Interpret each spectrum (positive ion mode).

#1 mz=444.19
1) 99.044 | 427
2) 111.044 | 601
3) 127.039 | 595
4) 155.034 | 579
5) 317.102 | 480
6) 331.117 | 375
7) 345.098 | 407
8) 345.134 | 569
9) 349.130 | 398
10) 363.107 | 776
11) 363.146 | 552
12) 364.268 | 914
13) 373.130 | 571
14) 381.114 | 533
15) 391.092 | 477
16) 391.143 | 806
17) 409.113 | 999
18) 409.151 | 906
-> Fragments with one fitting formula: 155.034 C7H7O4+, 127.039 C6H7O3+, 111.044 C6H7O2+, 99.044 C5H7O2+. Eluted at 3.7 min.

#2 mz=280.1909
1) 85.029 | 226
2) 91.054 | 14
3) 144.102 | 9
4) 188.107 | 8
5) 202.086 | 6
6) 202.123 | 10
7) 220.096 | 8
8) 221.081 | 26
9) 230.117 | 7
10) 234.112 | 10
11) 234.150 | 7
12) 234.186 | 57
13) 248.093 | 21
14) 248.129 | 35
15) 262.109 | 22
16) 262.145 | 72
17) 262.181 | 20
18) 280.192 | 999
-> Fragments with one fitting formula: 91.054 C7H7+, 85.029 C4H5O2+. Eluted at 3.7 min.

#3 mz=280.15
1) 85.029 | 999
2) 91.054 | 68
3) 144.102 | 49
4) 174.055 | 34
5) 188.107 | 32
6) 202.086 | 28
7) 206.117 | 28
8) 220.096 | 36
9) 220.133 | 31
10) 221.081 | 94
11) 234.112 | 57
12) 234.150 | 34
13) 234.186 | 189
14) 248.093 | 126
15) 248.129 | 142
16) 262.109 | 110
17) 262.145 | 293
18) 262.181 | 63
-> Fragments with one fitting formula: 85.029 C4H5O2+. Eluted at 3.7 min.

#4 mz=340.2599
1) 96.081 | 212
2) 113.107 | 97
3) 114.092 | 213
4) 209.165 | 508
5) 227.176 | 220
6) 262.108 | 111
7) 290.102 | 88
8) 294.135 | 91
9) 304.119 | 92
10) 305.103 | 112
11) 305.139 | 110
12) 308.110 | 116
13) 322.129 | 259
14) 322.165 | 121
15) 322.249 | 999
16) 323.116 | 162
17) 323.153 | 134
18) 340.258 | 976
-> Fragments with one fitting formula: 114.092 C6H12NO+, 113.107 C6H13N2+, 96.081 C6H10N+. Eluted at 3.7 min.

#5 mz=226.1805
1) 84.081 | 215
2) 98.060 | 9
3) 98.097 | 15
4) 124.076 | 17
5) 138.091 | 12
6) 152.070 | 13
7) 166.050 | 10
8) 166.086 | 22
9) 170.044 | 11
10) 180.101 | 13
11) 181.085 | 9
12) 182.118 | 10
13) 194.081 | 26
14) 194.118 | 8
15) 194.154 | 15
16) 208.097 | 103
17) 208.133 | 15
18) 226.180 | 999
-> Fragments with one fitting formula: 138.091 C8H12NO+, 124.076 C7H10NO+, 98.097 C6H12N+, 84.081 C5H10N+. Eluted at 3.7 min.

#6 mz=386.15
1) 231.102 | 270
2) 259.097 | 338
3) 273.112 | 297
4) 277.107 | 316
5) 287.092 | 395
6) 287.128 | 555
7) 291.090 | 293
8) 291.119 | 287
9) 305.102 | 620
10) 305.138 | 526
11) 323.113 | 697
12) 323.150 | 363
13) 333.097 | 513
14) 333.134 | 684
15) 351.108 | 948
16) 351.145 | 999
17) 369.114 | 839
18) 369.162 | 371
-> Likely calcium adduct ion: CaC16H28NO7+. Estimated probability 0.64. Eluted at 3.8 min.

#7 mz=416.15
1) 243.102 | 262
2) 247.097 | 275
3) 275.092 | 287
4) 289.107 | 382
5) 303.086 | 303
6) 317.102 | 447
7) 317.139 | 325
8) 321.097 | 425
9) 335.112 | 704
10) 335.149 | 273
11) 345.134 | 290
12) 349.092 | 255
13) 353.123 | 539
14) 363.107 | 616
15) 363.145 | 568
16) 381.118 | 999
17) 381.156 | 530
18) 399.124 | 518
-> No confident match or formula. Eluted at 3.8 min.

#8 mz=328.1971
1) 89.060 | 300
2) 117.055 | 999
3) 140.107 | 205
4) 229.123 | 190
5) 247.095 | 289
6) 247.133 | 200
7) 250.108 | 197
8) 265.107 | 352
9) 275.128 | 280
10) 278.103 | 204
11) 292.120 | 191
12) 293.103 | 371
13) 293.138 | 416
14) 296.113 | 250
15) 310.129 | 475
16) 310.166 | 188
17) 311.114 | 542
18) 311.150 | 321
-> Fragments with one fitting formula: 117.055 C5H9O3+, 89.060 C4H9O2+. Eluted at 3.8 min.

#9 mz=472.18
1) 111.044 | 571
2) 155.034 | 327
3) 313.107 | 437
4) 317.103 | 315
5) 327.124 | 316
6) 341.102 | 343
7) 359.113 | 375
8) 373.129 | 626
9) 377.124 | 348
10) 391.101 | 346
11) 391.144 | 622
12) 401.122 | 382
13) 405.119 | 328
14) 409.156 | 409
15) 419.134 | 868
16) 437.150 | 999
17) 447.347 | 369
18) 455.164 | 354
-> Fragments with one fitting formula: 155.034 C7H7O4+, 111.044 C6H7O2+. Eluted at 3.8 min.

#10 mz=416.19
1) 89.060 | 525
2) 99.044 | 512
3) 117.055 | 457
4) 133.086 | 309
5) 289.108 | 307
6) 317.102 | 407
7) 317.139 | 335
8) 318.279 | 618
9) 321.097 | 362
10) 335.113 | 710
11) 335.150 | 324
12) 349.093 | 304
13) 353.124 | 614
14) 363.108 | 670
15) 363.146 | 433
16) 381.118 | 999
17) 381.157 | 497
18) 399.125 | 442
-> Fragments with one fitting formula: 133.086 C6H13O3+, 117.055 C5H9O3+, 99.044 C5H7O2+, 89.060 C4H9O2+. Eluted at 3.8 min.

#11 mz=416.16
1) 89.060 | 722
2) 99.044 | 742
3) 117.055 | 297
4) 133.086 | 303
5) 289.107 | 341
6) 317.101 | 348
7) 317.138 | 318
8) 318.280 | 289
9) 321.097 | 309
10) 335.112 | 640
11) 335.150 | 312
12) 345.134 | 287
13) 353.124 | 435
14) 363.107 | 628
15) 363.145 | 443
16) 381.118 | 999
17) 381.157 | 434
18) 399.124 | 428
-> Fragments with one fitting formula: 133.086 C6H13O3+, 117.055 C5H9O3+, 99.044 C5H7O2+, 89.060 C4H9O2+. Eluted at 3.8 min.

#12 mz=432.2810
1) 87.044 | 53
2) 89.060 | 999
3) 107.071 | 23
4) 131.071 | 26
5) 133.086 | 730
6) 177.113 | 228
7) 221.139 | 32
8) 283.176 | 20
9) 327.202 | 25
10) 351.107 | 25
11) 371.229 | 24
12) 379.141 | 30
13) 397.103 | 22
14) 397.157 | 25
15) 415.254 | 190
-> Fragments with one fitting formula: 133.086 C6H13O3+, 89.060 C4H9O2+, 87.044 C4H7O2+. Eluted at 3.8 min.

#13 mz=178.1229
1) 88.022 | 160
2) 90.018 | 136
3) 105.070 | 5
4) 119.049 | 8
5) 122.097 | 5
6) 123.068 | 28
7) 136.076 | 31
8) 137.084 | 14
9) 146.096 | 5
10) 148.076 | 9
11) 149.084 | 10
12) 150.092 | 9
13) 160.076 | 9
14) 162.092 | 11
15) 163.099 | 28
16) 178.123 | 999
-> Fragments with one fitting formula: 150.092 C9H12NO+, 136.076 C8H10NO+. Eluted at 3.9 min.

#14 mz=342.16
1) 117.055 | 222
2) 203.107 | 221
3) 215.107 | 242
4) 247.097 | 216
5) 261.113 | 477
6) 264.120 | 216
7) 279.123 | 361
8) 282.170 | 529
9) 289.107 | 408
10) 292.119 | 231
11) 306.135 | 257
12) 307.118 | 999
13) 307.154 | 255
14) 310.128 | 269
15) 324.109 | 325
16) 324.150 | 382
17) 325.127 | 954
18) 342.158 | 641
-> Likely calcium adduct ion: CaC15H28NO5+. Estimated probability 0.69. Eluted at 3.9 min.

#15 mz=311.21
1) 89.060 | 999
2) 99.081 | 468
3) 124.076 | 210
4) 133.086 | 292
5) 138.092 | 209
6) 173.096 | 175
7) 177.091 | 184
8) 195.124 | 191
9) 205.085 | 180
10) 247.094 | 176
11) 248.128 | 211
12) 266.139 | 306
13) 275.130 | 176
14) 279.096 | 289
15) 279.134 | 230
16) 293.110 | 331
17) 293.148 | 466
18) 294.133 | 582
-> Fragments with one fitting formula: 138.092 C8H12NO+, 133.086 C6H13O3+, 124.076 C7H10NO+, 99.081 C6H11O+, 89.060 C4H9O2+. Eluted at 3.9 min.

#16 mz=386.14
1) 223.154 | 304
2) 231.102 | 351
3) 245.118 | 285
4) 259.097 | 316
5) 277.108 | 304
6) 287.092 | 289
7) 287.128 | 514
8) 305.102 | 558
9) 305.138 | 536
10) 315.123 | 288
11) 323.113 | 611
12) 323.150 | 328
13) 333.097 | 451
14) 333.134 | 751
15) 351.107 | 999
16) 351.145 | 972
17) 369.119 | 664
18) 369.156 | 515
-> Reads as metal adduct ion. A better scan would help confirm this. Estimated probability 0.70. Eluted at 3.9 min.

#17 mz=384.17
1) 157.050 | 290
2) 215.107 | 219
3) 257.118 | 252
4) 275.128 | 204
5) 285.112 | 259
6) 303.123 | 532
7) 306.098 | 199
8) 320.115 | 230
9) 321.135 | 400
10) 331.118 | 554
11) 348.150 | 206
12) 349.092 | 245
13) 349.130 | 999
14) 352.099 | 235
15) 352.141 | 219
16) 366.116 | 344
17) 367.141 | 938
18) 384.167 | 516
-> Fragments with one fitting formula: 157.050 C7H9O4+. Eluted at 3.9 min.

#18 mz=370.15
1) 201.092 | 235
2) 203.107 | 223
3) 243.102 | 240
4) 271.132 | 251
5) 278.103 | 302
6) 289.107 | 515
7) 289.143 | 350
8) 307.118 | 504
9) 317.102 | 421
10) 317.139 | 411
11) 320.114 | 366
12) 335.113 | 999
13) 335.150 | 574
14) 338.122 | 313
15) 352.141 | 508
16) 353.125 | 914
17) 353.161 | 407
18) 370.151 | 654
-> Unknown. Eluted at 3.9 min.

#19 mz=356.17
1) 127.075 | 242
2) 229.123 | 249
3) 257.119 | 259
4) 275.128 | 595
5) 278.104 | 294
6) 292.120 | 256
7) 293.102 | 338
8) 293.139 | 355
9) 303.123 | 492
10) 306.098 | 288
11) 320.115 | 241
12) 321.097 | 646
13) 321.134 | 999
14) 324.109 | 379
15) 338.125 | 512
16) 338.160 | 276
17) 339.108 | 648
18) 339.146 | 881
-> Fragments with one fitting formula: 127.075 C7H11O2+. Eluted at 3.9 min.

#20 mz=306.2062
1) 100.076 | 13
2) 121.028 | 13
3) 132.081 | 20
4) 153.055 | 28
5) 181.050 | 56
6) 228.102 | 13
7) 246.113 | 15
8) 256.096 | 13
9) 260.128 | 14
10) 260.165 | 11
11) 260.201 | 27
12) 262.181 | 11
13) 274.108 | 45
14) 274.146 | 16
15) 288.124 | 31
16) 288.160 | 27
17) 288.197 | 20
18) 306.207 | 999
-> Fragments with one fitting formula: 153.055 C8H9O3+, 132.081 C9H10N+, 100.076 C5H10NO+. Eluted at 3.9 min.

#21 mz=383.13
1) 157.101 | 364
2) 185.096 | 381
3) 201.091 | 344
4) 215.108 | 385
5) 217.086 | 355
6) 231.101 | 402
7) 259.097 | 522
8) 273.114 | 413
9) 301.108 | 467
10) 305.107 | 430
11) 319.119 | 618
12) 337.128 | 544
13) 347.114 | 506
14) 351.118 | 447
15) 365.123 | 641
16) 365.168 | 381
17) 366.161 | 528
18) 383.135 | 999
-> Likely calcium adduct ion: CaC18H28O4Cl+. Estimated probability 0.62. Eluted at 4.0 min.

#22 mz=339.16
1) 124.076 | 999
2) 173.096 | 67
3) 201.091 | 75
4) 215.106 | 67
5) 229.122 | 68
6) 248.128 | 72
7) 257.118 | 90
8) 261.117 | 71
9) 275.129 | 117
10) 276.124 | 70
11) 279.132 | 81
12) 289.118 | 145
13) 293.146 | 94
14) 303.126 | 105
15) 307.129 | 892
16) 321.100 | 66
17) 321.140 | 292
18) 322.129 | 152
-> Likely calcium adduct ion: CaC15H27N2O4+. Estimated probability 0.55. Eluted at 4.0 min.

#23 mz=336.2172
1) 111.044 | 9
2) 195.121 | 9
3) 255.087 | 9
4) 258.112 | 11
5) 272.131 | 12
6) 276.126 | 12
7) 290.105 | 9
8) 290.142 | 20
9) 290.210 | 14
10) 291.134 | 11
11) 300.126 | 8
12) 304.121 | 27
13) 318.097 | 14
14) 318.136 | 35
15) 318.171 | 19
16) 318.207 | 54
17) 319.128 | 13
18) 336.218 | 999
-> Fragments with one fitting formula: 111.044 C6H7O2+. Eluted at 4.0 min.

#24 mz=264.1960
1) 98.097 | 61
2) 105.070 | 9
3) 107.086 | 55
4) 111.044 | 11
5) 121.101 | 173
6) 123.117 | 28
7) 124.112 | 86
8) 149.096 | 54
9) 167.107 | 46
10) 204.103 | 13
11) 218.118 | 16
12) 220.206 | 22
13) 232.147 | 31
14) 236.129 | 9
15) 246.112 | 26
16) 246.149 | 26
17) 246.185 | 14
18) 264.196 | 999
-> Fragments with one fitting formula: 167.107 C10H15O2+, 149.096 C10H13O+, 124.112 C8H14N+, 123.117 C9H15+, 121.101 C9H13+, 111.044 C6H7O2+, 107.086 C8H11+, 105.070 C8H9+, 98.097 C6H12N+. Eluted at 4.0 min.

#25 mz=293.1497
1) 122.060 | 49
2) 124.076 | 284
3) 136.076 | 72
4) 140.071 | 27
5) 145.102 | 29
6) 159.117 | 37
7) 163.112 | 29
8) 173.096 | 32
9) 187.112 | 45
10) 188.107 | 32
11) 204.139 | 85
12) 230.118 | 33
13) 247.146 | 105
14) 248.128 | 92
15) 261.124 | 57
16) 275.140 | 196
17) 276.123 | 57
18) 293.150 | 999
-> Fragments with one fitting formula: 163.112 C11H15O+, 159.117 C12H15+, 145.102 C11H13+, 140.071 C7H10NO2+, 136.076 C8H10NO+, 124.076 C7H10NO+, 122.060 C7H8NO+. Eluted at 4.0 min.

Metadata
Source given for the study: environmental samples
Acquired on: Q Exactive
Material: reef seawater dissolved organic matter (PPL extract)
Setting: coral reef, Moorea
Extract: solid-phase extraction (PPL)
Title: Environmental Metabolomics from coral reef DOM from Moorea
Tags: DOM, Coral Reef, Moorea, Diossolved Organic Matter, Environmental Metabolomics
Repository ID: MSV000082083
